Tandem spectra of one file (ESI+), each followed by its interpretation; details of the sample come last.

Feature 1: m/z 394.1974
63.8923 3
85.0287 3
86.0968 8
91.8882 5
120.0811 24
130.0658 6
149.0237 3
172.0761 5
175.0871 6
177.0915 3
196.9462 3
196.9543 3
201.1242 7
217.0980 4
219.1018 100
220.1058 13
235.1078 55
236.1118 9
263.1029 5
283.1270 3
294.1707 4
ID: Best ion formula, uncertain: C19H28N3O6+. Estimated probability 0.65. Retention time: 172 s.
Assigned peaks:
86.0968 C5H12N+
120.0811 C8H10N+
130.0658 C9H8N+
172.0761 C11H10NO+
175.0871 C10H11N2O+
201.1242 C9H17N2O3+ (C10H11NO3 lost)
219.1018 C13H15O3+ (C6H13N3O3 lost)
235.1078 C12H15N2O3+ (C7H13NO3 lost)
263.1029 C13H15N2O4+ (C6H13NO2 lost)
Candidates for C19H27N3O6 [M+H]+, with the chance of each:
Asp-Phe-Leu, CC(C)CC(NC(=O)C(Cc1ccccc1)NC(=O)C(N)CC(=O)O)C(=O)O: 8%
Phe-Asp-Leu, CC(C)CC(NC(=O)C(CC(=O)O)NC(=O)C(N)Cc1ccccc1)C(=O)O: 4%
Asp-Phe-Ile, CCC(C)C(NC(=O)C(Cc1ccccc1)NC(=O)C(N)CC(=O)O)C(=O)O: 4%
none of these: 84%

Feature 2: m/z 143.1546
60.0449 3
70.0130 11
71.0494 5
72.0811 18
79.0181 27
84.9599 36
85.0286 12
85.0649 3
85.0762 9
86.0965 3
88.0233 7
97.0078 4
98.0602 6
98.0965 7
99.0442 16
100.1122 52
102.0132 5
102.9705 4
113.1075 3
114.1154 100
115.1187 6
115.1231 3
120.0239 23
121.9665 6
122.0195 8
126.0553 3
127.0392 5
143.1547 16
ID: C8H19N2+; most likely C8H18N2 as [M+H]+. No structure assigned. Estimated probability 0.84. Retention time: 166 s.
Assigned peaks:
72.0811 C4H10N+ (C4H9N lost)
85.0762 C4H9N2+ (C4H10 lost)
98.0965 C6H12N+ (C2H7N lost)
100.1122 C6H14N+ (C2H5N lost)
143.1547 precursor

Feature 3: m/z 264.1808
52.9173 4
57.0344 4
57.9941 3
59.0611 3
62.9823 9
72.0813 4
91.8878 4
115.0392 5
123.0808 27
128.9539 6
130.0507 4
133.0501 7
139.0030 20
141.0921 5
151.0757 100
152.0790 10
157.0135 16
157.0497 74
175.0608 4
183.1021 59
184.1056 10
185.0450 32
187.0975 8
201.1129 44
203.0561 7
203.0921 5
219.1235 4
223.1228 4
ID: Best ion formula, uncertain: C12H26NO5+. This scan alone may not settle the call. Estimated probability 0.78. Retention time: 156 s.
Assigned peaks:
72.0813 C4H10N+ (C8H16O5 lost)
115.0392 C5H7O3+ (C7H19NO2 lost)
123.0808 C8H11O+ (C4H15NO4 lost)
130.0507 C5H8NO3+ (C7H18O2 lost)
133.0501 C5H9O4+ (C7H17NO lost)
141.0921 C8H13O2+ (C4H13NO3 lost)
151.0757 C9H11O2+ (C3H15NO3 lost)
183.1021 C10H15O3+ (C2H11NO2 lost)
187.0975 C9H15O4+ (C3H11NO lost)
201.1129 C10H17O4+ (C2H9NO lost)
219.1235 C10H19O5+ (C2H7N lost)

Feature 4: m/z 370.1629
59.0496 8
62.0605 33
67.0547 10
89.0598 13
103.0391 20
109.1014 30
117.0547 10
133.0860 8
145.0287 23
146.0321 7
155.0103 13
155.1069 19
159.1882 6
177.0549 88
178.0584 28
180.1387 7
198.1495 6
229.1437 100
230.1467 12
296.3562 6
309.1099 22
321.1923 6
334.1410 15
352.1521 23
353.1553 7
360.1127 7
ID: C14H29NO8P+; most likely C14H28NO8P as [M+H]+. No structure assigned. Class: Glycerophospholipids. Estimated probability 0.93. Retention time: 152 s.
Assigned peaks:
59.0496 C3H7O+
62.0605 C2H8NO+
67.0547 C5H7+
89.0598 C4H9O2+
103.0391 C4H7O3+
109.1014 C8H13+
117.0547 C5H9O3+
133.0860 C6H13O3+
145.0287 C9H5O2+
155.0103 C3H8O5P+
155.1069 C9H15O2+
177.0549 C10H9O3+ (C4H20NO5P lost)
180.1387 C11H18NO+ (C3H11O7P lost)
198.1495 C11H20NO2+ (C3H9O6P lost)
229.1437 C12H21O4+ (C2H8NO4P lost)
309.1099 C12H22O7P+ (C2H7NO lost)
352.1521 C14H27NO7P+ (H2O lost)

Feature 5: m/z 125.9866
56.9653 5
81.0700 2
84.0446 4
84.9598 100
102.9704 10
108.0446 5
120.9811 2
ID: Probably not a sample metabolite as such: calcium adduct ion, CaC3H4NO2+. Estimated probability 0.65. Retention time: 164 s.

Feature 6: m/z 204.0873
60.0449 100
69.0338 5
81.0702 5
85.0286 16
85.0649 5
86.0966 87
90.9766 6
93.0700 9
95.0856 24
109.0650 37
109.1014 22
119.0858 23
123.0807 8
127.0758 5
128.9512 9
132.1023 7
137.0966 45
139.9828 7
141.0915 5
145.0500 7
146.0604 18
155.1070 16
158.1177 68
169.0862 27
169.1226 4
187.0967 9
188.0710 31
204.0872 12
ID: Fragments with one fitting formula: 145.0500 C6H9O4+, 137.0966 C9H13O+, 132.1023 C6H14NO2+, 127.0758 C7H11O2+, 86.0966 C5H12N+, 85.0649 C5H9O+, 85.0286 C4H5O2+, 69.0338 C4H5O+, 60.0449 C2H6NO+. Possible markers: 86.0966 (leucine or isoleucine immonium). No confident formula. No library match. Retention time: 153 s.

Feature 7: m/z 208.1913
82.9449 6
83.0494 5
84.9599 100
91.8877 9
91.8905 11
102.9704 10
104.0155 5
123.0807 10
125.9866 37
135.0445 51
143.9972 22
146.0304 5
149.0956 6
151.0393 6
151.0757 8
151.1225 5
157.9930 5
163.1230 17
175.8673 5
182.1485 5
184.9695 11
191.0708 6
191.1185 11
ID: Reads as inorganic or metal-containing ion. This scan alone may not settle the call. Estimated probability 0.78. Retention time: 169 s.

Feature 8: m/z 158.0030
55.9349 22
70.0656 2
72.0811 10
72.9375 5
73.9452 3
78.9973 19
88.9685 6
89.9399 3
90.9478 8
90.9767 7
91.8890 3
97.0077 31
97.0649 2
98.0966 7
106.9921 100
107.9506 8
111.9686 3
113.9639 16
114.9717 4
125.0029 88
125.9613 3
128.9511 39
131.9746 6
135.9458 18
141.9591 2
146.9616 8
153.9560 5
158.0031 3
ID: No confident formula. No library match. Retention time: 160 s.

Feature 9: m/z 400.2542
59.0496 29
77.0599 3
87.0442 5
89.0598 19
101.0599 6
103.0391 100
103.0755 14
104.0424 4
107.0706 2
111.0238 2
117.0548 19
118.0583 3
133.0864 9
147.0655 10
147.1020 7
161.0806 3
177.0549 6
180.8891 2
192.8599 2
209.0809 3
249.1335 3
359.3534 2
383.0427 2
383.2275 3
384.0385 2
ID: [M+NH4]+ of C17H34O9; a weak lead is CCOC(=O)COCCOCCOCCOCCOCCOCCOC or something close to it. Class: Carboxylic acids and derivatives. Estimated probability 0.51. Retention time: 173 s.
Assigned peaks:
59.0496 C3H7O+
87.0442 C4H7O2+
89.0598 C4H9O2+
101.0599 C5H9O2+
103.0391 C4H7O3+
103.0755 C5H11O2+
117.0548 C5H9O3+
133.0864 C6H13O3+
147.0655 C6H11O4+
147.1020 C7H15O3+
177.0549 C10H9O3+
Candidates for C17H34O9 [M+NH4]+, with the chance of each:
CCOCCOCCOCCOCCOCCOCCOCC(=O)OC: 14%
CCOC(=O)COCCOCCOCCOCCOCCOCCOC: 12%
none of these: 74%

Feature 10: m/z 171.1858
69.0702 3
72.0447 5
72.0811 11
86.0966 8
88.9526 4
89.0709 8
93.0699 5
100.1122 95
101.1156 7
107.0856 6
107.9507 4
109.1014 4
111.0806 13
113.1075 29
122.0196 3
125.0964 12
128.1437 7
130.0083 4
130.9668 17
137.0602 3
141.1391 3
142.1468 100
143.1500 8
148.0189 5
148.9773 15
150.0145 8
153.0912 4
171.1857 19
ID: C10H23N2+; most likely C10H22N2 as [M+H]+. No structure assigned. Estimated probability 0.87. Retention time: 172 s.
Assigned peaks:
72.0811 C4H10N+ (C6H13N lost)
86.0966 C5H12N+ (C5H11N lost)
93.0699 C7H9+ (C3H14N2 lost)
100.1122 C6H14N+ (C4H9N lost)
113.1075 C6H13N2+ (C4H10 lost)
128.1437 C8H18N+ (C2H5N lost)
171.1857 precursor
Candidates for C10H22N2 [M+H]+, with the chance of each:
N,N,N',N'-tetraethylethene-1,2-diamine, CCN(C=CN(CC)CC)CC: 17%
none of these: 83%

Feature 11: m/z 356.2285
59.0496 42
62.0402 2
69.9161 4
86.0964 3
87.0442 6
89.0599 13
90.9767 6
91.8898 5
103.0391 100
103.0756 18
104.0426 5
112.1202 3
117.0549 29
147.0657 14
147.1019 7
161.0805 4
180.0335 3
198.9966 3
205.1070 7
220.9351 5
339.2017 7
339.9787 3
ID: [M+NH4]+ of C15H30O8; a weak lead is CCOC(=O)COCCOCCOCCOCCOCCOC or something close to it. Class: Carboxylic acids and derivatives. Estimated probability 0.51. Retention time: 168 s.
Assigned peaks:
59.0496 C3H7O+
87.0442 C4H7O2+
89.0599 C4H9O2+
103.0391 C4H7O3+
103.0756 C5H11O2+
117.0549 C5H9O3+
147.0657 C6H11O4+
147.1019 C7H15O3+
161.0805 C7H13O4+ (C8H21NO4 lost)
339.2017 C15H31O8+ (NH3 lost)
Candidates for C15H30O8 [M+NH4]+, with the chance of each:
CCOCCOCCOCCOCCOCCOCC(=O)OC: 6%
CCOC(=O)COCCOCCOCCOCCOCCOC: 6%
none of these: 88%

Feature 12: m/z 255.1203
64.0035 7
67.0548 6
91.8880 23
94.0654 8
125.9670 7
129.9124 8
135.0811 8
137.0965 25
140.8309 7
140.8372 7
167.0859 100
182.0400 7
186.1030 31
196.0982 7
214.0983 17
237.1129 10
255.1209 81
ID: Fragments with one fitting formula: 94.0654 C6H8N+, 67.0548 C5H7+. No confident formula. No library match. Retention time: 162 s.

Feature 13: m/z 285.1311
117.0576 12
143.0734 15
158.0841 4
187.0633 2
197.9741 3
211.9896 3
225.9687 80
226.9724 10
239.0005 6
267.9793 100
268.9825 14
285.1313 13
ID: Best ion formula, uncertain: C12H22NaO6+. This ion alone may not settle the call. Some main peaks are unassigned, so the spectrum may be mixed. Retention time: 159 s.

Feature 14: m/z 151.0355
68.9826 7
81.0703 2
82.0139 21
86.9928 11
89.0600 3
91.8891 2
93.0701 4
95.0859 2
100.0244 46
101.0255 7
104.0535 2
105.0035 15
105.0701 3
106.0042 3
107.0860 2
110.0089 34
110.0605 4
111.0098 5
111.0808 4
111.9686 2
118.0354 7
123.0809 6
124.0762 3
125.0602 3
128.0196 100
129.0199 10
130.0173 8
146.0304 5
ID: Probably not a sample metabolite as such: magnesium adduct ion, MgC5H7N2O2+. Estimated probability 0.79. Retention time: 152 s.

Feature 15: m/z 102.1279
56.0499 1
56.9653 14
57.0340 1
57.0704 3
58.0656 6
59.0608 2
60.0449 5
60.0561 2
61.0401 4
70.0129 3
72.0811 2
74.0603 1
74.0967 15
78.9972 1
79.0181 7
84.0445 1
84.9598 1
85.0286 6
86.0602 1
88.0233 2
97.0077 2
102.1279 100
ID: C6H16N+; most likely C6H15N as [M+H]+. No structure assigned. Retention time: 153 s.

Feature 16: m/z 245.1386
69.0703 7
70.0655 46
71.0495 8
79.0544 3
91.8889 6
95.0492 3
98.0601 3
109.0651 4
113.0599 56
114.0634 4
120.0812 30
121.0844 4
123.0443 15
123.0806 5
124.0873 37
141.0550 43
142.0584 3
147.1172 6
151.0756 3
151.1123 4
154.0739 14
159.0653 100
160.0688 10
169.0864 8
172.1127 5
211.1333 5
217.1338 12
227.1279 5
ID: Fragments with one fitting formula: 172.1127 C12H14N+, 169.0864 C9H13O3+, 159.0653 C7H11O4+, 141.0550 C7H9O3+, 124.0873 C6H10N3+, 123.0806 C8H11O+, 120.0812 C8H10N+, 113.0599 C6H9O2+, 71.0495 C4H7O+, 70.0655 C4H8N+, 69.0703 C5H9+. Possible markers: 120.0812 (phenylalanine immonium), 70.0655 (proline immonium). No confident formula. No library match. Retention time: 158 s.

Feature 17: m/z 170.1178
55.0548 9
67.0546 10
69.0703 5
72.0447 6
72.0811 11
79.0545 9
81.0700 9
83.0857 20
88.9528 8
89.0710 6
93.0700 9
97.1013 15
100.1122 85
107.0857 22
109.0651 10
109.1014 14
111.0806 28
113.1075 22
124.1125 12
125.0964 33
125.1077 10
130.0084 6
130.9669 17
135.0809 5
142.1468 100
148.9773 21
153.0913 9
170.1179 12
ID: C9H16NO2+; most likely C9H15NO2 as [M+H]+. No structure assigned. Estimated probability 0.81. Retention time: 151 s.
Assigned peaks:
55.0548 C4H7+ (C5H9NO2 lost)
67.0546 C5H7+ (C4H9NO2 lost)
69.0703 C5H9+ (C4H7NO2 lost)
72.0447 C3H6NO+ (C6H10O lost)
72.0811 C4H10N+ (C5H6O2 lost)
79.0545 C6H7+ (C3H9NO2 lost)
81.0700 C6H9+ (C3H7NO2 lost)
83.0857 C6H11+ (C3H5NO2 lost)
93.0700 C7H9+ (C2H7NO2 lost)
97.1013 C7H13+ (C2H3NO2 lost)
100.1122 C6H14N+ (C3H2O2 lost)
107.0857 C8H11+ (CH5NO2 lost)
109.0651 C7H9O+ (C2H7NO lost)
109.1014 C8H13+ (CH3NO2 lost)
111.0806 C7H11O+ (C2H5NO lost)
124.1125 C8H14N+ (CH2O2 lost)
125.0964 C8H13O+ (CH3NO lost)
135.0809 C9H11O+ (H2O + NH3 lost)
153.0913 C9H13O2+ (NH3 lost)
170.1179 precursor

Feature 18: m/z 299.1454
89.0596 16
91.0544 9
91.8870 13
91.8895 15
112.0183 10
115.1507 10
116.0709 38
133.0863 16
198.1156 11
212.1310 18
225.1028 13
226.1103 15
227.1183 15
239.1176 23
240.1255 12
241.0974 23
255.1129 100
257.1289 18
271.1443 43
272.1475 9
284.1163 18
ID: Fragments with one fitting formula: 133.0863 C6H13O3+, 116.0709 C5H10NO2+, 91.0544 C7H7+, 89.0596 C4H9O2+. Possible markers: 133.0863 (polyethylene glycol unit), 89.0596 (polyethylene glycol unit). No confident formula. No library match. Retention time: 172 s.

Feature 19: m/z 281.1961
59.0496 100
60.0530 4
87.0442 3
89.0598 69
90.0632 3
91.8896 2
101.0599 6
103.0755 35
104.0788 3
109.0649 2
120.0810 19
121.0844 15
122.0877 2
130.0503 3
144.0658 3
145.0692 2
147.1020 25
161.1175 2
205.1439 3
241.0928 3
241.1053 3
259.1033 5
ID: Candidate ion formulas, none certain: C13H29O6+ (score 0.62, explains 59%). If right, neutral C13H28O6, [M+H]+. Assuming C13H29O6+: peaks explained: 147.1020 C7H15O3+, 103.0755 C5H11O2+, 101.0599 C5H9O2+, 89.0598 C4H9O2+, 59.0496 C3H7O+. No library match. Retention time: 155 s.

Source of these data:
Organism: Homo sapiens
Mass spectrometer: Q Exactive
Study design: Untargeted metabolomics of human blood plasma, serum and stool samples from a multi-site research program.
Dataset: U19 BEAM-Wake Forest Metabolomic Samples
Tags: Serum, Plasma, Fecal
